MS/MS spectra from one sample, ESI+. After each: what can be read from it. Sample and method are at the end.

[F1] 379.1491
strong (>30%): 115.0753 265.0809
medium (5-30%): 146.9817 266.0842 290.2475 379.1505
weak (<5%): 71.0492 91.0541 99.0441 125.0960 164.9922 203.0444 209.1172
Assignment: Ion C14H29NaO8P+, likely [M+Na]+ of C14H29O8P; structure open. Retention time: 4.7 min.
Fragment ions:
  m/z 379.1505 precursor
  m/z 265.0809 C8H19NaO6P+
  m/z 164.9922 C2H7NaO5P+
  m/z 146.9817 C2H5NaO4P+
  m/z 115.0753 C6H11O2+
  m/z 91.0541 C7H7+

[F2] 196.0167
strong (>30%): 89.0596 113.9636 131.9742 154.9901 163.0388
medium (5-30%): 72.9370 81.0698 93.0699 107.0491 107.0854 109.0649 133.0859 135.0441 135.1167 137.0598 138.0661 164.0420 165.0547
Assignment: Probably not a sample metabolite as such: iron adduct ion, FeC6H10N3O+. Retention time: 4.7 min.

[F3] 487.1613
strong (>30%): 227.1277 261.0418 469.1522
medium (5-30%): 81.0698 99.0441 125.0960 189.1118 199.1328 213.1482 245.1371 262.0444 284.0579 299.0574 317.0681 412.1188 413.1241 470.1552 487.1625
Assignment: Tentative formulas, best first: C21H28N4NaO6S+ (97% of fragment height). Low-mass fragments fit 125.0960 C8H13O+, 99.0441 C5H7O2+, 81.0698 C6H9+. Retention time: 4.9 min.

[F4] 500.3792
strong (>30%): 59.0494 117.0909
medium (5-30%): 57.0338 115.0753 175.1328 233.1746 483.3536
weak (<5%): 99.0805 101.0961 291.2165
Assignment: Likely PPG (8), CC(O)COC(C)COC(C)COC(C)COC(C)COC(C)COC(C)COC(C)CO (C24H50O9, [M+NH4]+). Class: Organooxygen compounds. Retention time: 4.9 min.
Fragment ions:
  m/z 483.3536 C24H51O9+ (NH3 lost)
  m/z 233.1746 C12H25O4+
  m/z 175.1328 C9H19O3+
  m/z 117.0909 C6H13O2+
  m/z 115.0753 C6H11O2+
  m/z 59.0494 C3H7O+
  m/z 57.0338 C3H5O+
Candidates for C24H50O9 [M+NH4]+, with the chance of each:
  0.72 PPG (8), CC(O)COC(C)COC(C)COC(C)COC(C)COC(C)COC(C)COC(C)CO
  0.06 CC(O)COC(C)COC(C)COC(C)COCC(C)OCC(C)OCC(C)OCC(C)O
  0.22 not listed

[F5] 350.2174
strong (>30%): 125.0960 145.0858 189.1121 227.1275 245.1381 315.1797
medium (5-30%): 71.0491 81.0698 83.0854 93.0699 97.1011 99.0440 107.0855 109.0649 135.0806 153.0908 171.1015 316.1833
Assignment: Tentative composition C16H32NO7+. Retention time: 4.7 min.
Fragment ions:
  m/z 315.1797 C16H27O6+ (H2O + NH3 lost)
  m/z 245.1381 C12H21O5+
  m/z 189.1121 C9H17O4+
  m/z 171.1015 C9H15O3+
  m/z 153.0908 C9H13O2+
  m/z 145.0858 C7H13O3+
  m/z 135.0806 C9H11O+
  m/z 125.0960 C8H13O+
  m/z 109.0649 C7H9O+
  m/z 107.0855 C8H11+
  m/z 99.0440 C5H7O2+
  m/z 97.1011 C7H13+
  m/z 93.0699 C7H9+
  m/z 83.0854 C6H11+
  m/z 81.0698 C6H9+
  m/z 71.0491 C4H7O+

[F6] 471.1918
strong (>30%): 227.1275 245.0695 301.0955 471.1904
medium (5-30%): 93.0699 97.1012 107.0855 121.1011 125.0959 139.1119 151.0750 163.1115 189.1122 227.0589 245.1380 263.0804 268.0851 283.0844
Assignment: Tentative formulas, best first: C25H28FN2O6+ (100% of fragment height). Low-mass fragments fit 163.1115 C11H15O+, 139.1119 C9H15O+, 125.0959 C8H13O+, 121.1011 C9H13+, 107.0855 C8H11+, 97.1012 C7H13+, 93.0699 C7H9+. Retention time: 4.8 min.

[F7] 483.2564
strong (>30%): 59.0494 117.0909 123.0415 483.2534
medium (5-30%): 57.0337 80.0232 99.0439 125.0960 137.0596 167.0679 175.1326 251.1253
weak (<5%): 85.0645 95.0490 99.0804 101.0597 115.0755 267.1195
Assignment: Tentative composition C23H40NaO9+. Another ion of the same compound would help confirm this. Retention time: 4.8 min.
Fragment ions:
  m/z 483.2534 precursor
  m/z 267.1195 C12H20NaO5+
  m/z 251.1253 C12H20NaO4+
  m/z 175.1326 C9H19O3+
  m/z 167.0679 C7H12NaO3+
  m/z 137.0596 C8H9O2+
  m/z 125.0960 C8H13O+
  m/z 123.0415 C5H8NaO2+
  m/z 117.0909 C6H13O2+
  m/z 101.0597 C5H9O2+
  m/z 99.0804 C6H11O+
  m/z 99.0439 C5H7O2+
  m/z 95.0490 C6H7O+
  m/z 85.0645 C5H9O+
  m/z 59.0494 C3H7O+
  m/z 57.0337 C3H5O+

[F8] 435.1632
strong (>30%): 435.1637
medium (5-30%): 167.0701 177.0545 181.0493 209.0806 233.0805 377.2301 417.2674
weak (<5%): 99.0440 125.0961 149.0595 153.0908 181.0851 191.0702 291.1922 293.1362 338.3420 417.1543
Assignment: Low-mass fragments fit 125.0961 C8H13O+, 99.0440 C5H7O2+. Retention time: 4.7 min.

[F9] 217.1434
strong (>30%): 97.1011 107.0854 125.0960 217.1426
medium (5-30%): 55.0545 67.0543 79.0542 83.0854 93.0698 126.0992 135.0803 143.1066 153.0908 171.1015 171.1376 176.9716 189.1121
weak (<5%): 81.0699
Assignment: [M+H]+ of C11H20O4; best candidate, uncertain: azelaic acid monoethyl ester, CCOC(=O)CCCCCCCC(=O)O. Retention time: 4.8 min.
Fragment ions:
  m/z 217.1426 precursor
  m/z 189.1121 C9H17O4+ (C2H4 lost)
  m/z 171.1376 C10H19O2+ (CH2O2 lost)
  m/z 171.1015 C9H15O3+ (C2H6O lost)
  m/z 153.0908 C9H13O2+ (C2H8O2 lost)
  m/z 143.1066 C8H15O2+ (C3H6O2 lost)
  m/z 135.0803 C9H11O+ (C2H10O3 lost)
  m/z 125.0960 C8H13O+ (C3H8O3 lost)
  m/z 107.0854 C8H11+
  m/z 97.1011 C7H13+
  m/z 93.0698 C7H9+
  m/z 83.0854 C6H11+
  m/z 81.0699 C6H9+
  m/z 79.0542 C6H7+
  m/z 67.0543 C5H7+
  m/z 55.0545 C4H7+
Candidates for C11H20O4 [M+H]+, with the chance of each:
  0.55 azelaic acid monoethyl ester, CCOC(=O)CCCCCCCC(=O)O
  0.03 Undecanedioic acid, O=C(O)CCCCCCCCCC(=O)O
  0.42 not listed

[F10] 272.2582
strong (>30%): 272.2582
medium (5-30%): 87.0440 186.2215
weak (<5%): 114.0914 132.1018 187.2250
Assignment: Likely 3-carboxypropyl-decyl-dimethylazanium, CCCCCCCCCC[N+](C)(C)CCCC(=O)O or a close isomer (C16H34NO2, [M]+). Class: Fatty Acyls. Retention time: 4.7 min.
Fragment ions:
  m/z 272.2582 precursor
  m/z 186.2215 C12H28N+ (C4H6O2 lost)
  m/z 132.1018 C6H14NO2+
  m/z 87.0440 C4H7O2+
Candidates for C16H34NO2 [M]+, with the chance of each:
  0.76 3-carboxypropyl-decyl-dimethylazanium, CCCCCCCCCC[N+](C)(C)CCCC(=O)O
  0.24 not listed

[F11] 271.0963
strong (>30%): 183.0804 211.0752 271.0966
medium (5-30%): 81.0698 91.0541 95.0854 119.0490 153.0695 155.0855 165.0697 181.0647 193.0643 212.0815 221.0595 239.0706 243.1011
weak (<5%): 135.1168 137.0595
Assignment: Tentatively COc1cc(C=Cc2ccc(O)c(C=O)c2)ccc1O or a related isomer (C16H14O4, [M+H]+). Class: Stilbenes. Retention time: 4.7 min.
Fragment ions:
  m/z 271.0966 precursor
  m/z 243.1011 C15H15O3+ (CO lost)
  m/z 239.0706 C15H11O3+ (CH4O lost)
  m/z 221.0595 C15H9O2+ (CH6O2 lost)
  m/z 211.0752 C14H11O2+ (C2H4O2 lost)
  m/z 193.0643 C14H9O+ (C2H6O3 lost)
  m/z 183.0804 C13H11O+ (C3H4O3 lost)
  m/z 181.0647 C13H9O+ (C3H6O3 lost)
  m/z 165.0697 C13H9+
  m/z 155.0855 C12H11+
  m/z 153.0695 C12H9+
  m/z 137.0595 C8H9O2+
  m/z 119.0490 C8H7O+
  m/z 91.0541 C7H7+
  m/z 81.0698 C6H9+
Candidates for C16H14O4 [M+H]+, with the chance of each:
  0.12 COc1cc(C=Cc2ccc(O)c(C=O)c2)ccc1O
  0.05 COc1cc(C=Cc2ccc(O)cc2)cc(C=O)c1O (in silico)
  0.83 not listed

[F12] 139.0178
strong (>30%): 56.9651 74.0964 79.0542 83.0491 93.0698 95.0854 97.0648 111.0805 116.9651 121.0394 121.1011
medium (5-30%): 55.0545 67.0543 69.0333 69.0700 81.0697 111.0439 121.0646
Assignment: Low-mass fragments fit 55.0545 C4H7+. Retention time: 4.8 min.

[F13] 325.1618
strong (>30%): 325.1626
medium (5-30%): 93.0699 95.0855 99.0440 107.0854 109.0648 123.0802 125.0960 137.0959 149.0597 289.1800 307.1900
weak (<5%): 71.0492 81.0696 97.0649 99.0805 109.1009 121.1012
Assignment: Tentative composition C15H26NaO6+. Retention time: 4.7 min.
Fragment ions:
  m/z 325.1626 precursor
  m/z 149.0597 C9H9O2+
  m/z 137.0959 C9H13O+
  m/z 125.0960 C8H13O+
  m/z 123.0802 C8H11O+
  m/z 121.1012 C9H13+
  m/z 109.1009 C8H13+
  m/z 109.0648 C7H9O+
  m/z 107.0854 C8H11+
  m/z 99.0805 C6H11O+
  m/z 99.0440 C5H7O2+
  m/z 97.0649 C6H9O+
  m/z 95.0855 C7H11+
  m/z 93.0699 C7H9+
  m/z 81.0696 C6H9+
  m/z 71.0492 C4H7O+

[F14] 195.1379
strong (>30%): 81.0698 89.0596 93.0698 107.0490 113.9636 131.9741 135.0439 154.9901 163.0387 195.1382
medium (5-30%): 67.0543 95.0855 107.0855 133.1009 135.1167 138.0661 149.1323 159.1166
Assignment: Ion formula C12H19O2+; adduct and structure open. Retention time: 4.7 min.
Fragment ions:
  m/z 195.1382 precursor
  m/z 159.1166 C12H15+ (2 H2O lost)
  m/z 149.1323 C11H17+ (CH2O2 lost)
  m/z 135.1167 C10H15+ (C2H4O2 lost)
  m/z 133.1009 C10H13+ (C2H6O2 lost)
  m/z 107.0855 C8H11+ (C4H8O2 lost)
  m/z 107.0490 C7H7O+ (C5H12O lost)
  m/z 95.0855 C7H11+
  m/z 93.0698 C7H9+
  m/z 81.0698 C6H9+
  m/z 67.0543 C5H7+
Candidates, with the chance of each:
  0.25 Sedanolide, CCCCC1OC(=O)C2=CCCCC21 as [M+H]+
  0.05 4,10-Dihydroxydodec-2-en-1,4-olide, CCC(O)CCCCCC1C=CC(=O)O1 as [M+H-H2O]+
  0.70 not listed

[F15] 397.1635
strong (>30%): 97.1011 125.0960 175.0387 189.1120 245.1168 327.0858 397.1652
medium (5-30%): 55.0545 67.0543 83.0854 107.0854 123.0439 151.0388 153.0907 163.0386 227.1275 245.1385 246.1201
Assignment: Tentative composition C23H25O6+. Retention time: 4.7 min.
Fragment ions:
  m/z 397.1652 precursor
  m/z 327.0858 C18H15O6+ (C5H10 lost)
  m/z 245.1168 C15H17O3+
  m/z 227.1275 C12H19O4+
  m/z 189.1120 C9H17O4+
  m/z 175.0387 C10H7O3+
  m/z 163.0386 C9H7O3+
  m/z 153.0907 C9H13O2+
  m/z 151.0388 C8H7O3+
  m/z 125.0960 C8H13O+
  m/z 123.0439 C7H7O2+
  m/z 107.0854 C8H11+
  m/z 97.1011 C7H13+
  m/z 83.0854 C6H11+
  m/z 67.0543 C5H7+
  m/z 55.0545 C4H7+

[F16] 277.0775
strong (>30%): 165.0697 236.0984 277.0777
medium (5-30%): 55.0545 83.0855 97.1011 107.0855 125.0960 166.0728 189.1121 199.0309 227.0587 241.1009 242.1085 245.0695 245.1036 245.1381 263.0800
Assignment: Ion formula C19H14Cl+; adduct and structure open. Retention time: 4.8 min.

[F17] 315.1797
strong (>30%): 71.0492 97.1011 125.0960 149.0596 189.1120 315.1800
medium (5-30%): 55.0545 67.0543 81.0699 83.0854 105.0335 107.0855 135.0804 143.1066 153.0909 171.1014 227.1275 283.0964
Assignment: Tentative composition C16H27O6+. A better scan would help confirm this. Retention time: 4.7 min.
Fragment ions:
  m/z 315.1800 precursor
  m/z 227.1275 C12H19O4+ (C4H8O2 lost)
  m/z 189.1120 C9H17O4+
  m/z 171.1014 C9H15O3+
  m/z 153.0909 C9H13O2+
  m/z 149.0596 C9H9O2+
  m/z 143.1066 C8H15O2+
  m/z 135.0804 C9H11O+
  m/z 125.0960 C8H13O+
  m/z 107.0855 C8H11+
  m/z 105.0335 C7H5O+
  m/z 97.1011 C7H13+
  m/z 83.0854 C6H11+
  m/z 81.0699 C6H9+
  m/z 71.0492 C4H7O+
  m/z 67.0543 C5H7+
  m/z 55.0545 C4H7+

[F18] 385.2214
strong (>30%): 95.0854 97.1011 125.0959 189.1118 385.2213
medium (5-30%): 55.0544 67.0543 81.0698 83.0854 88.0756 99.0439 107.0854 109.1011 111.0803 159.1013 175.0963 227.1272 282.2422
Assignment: Tentative composition C20H33O7+. Another ion of the same compound would help confirm this. Retention time: 4.8 min.
Fragment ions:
  m/z 385.2213 precursor
  m/z 227.1272 C12H19O4+
  m/z 189.1118 C9H17O4+
  m/z 175.0963 C8H15O4+
  m/z 159.1013 C8H15O3+
  m/z 125.0959 C8H13O+
  m/z 111.0803 C7H11O+
  m/z 109.1011 C8H13+
  m/z 107.0854 C8H11+
  m/z 99.0439 C5H7O2+
  m/z 97.1011 C7H13+
  m/z 95.0854 C7H11+
  m/z 83.0854 C6H11+
  m/z 81.0698 C6H9+
  m/z 67.0543 C5H7+
  m/z 55.0544 C4H7+

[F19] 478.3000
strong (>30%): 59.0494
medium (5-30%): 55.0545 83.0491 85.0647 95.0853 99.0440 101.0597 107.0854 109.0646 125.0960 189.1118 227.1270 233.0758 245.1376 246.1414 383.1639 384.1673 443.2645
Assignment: Ion C23H44NO9+, likely [M+NH4]+ of C23H40O9; structure open. Retention time: 4.8 min.
Fragment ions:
  m/z 443.2645 C23H39O8+ (H2O + NH3 lost)
  m/z 245.1376 C12H21O5+
  m/z 227.1270 C12H19O4+
  m/z 189.1118 C9H17O4+
  m/z 125.0960 C8H13O+
  m/z 109.0646 C7H9O+
  m/z 107.0854 C8H11+
  m/z 101.0597 C5H9O2+
  m/z 99.0440 C5H7O2+
  m/z 95.0853 C7H11+
  m/z 85.0647 C5H9O+
  m/z 83.0491 C5H7O+
  m/z 59.0494 C3H7O+
  m/z 55.0545 C4H7+

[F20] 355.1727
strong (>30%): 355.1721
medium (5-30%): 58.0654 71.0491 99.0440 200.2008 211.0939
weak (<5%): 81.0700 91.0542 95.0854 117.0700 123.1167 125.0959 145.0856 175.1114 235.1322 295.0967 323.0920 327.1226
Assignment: Tentative composition C16H28NaO7+. Retention time: 4.7 min.
Fragment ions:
  m/z 355.1721 precursor
  m/z 235.1322 C14H19O3+
  m/z 211.0939 C9H16NaO4+
  m/z 175.1114 C12H15O+
  m/z 145.0856 C7H13O3+
  m/z 125.0959 C8H13O+
  m/z 123.1167 C9H15+
  m/z 117.0700 C9H9+
  m/z 99.0440 C5H7O2+
  m/z 95.0854 C7H11+
  m/z 91.0542 C7H7+
  m/z 81.0700 C6H9+
  m/z 71.0491 C4H7O+

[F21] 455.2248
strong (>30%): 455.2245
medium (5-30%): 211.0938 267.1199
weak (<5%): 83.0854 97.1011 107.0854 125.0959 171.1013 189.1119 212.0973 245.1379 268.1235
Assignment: Tentative composition C21H36NaO9+. Retention time: 4.8 min.
Fragment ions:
  m/z 455.2245 precursor
  m/z 267.1199 C12H20NaO5+
  m/z 245.1379 C12H21O5+
  m/z 211.0938 C9H16NaO4+
  m/z 189.1119 C9H17O4+
  m/z 171.1013 C9H15O3+
  m/z 125.0959 C8H13O+
  m/z 97.1011 C7H13+

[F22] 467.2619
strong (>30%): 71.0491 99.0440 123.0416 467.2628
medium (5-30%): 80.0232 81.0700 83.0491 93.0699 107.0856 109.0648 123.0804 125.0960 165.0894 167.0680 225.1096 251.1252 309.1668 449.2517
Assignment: Neutral losses: H2O to 449.2517. Low-mass fragments fit 125.0960 C8H13O+, 123.0804 C8H11O+, 109.0648 C7H9O+, 107.0856 C8H11+, 99.0440 C5H7O2+, 93.0699 C7H9+, 83.0491 C5H7O+, 81.0700 C6H9+, 71.0491 C4H7O+. Retention time: 4.9 min.

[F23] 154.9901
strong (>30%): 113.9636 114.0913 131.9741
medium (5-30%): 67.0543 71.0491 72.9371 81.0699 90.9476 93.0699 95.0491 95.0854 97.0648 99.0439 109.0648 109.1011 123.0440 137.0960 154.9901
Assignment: Probably not a sample metabolite as such: iron adduct ion, FeC4H7N2O+. A better scan would help confirm this. Retention time: 4.7 min.

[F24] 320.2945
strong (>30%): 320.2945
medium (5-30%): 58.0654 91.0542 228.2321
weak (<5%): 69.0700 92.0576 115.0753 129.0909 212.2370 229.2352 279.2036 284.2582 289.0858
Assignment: Ion C21H38NO+, likely [M]+ of C21H38NO; structure open. Class: Benzene and substituted derivatives. Retention time: 4.6 min.
Fragment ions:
  m/z 320.2945 precursor
  m/z 228.2321 C14H30NO+ (C7H8 lost)
  m/z 91.0542 C7H7+
  m/z 58.0654 C3H8N+
Candidates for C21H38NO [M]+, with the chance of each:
  0.30 benzyl-(12-hydroxydodecyl)-dimethylazanium, C[N+](C)(CCCCCCCCCCCCO)Cc1ccccc1
  0.12 benzyl-(2-hydroxydodecyl)-dimethylazanium, CCCCCCCCCCC(O)C[N+](C)(C)Cc1ccccc1
  0.10 benzyl-(11-hydroxydodecyl)-dimethylazanium, CC(O)CCCCCCCCCC[N+](C)(C)Cc1ccccc1
  0.48 not listed

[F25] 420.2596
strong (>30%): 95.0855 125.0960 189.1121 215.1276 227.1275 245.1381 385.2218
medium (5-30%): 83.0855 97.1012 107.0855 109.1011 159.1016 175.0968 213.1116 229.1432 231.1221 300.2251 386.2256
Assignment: Tentative composition C20H38NO8+. Retention time: 4.8 min.
Fragment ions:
  m/z 385.2218 C20H33O7+ (H2O + NH3 lost)
  m/z 245.1381 C12H21O5+
  m/z 231.1221 C11H19O5+
  m/z 229.1432 C12H21O4+
  m/z 227.1275 C12H19O4+
  m/z 215.1276 C11H19O4+
  m/z 213.1116 C11H17O4+
  m/z 189.1121 C9H17O4+
  m/z 175.0968 C8H15O4+
  m/z 159.1016 C8H15O3+
  m/z 125.0960 C8H13O+
  m/z 109.1011 C8H13+
  m/z 107.0855 C8H11+
  m/z 97.1012 C7H13+
  m/z 95.0855 C7H11+
  m/z 83.0855 C6H11+

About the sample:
Source given for the study: built environment
Acquired on: Q Exactive
Run details: extract: 50% ethanol; surface location: garbage_can; method: C18 positive ESI Q Exactive Plus; setting: research building; material: metal surface swab
Project: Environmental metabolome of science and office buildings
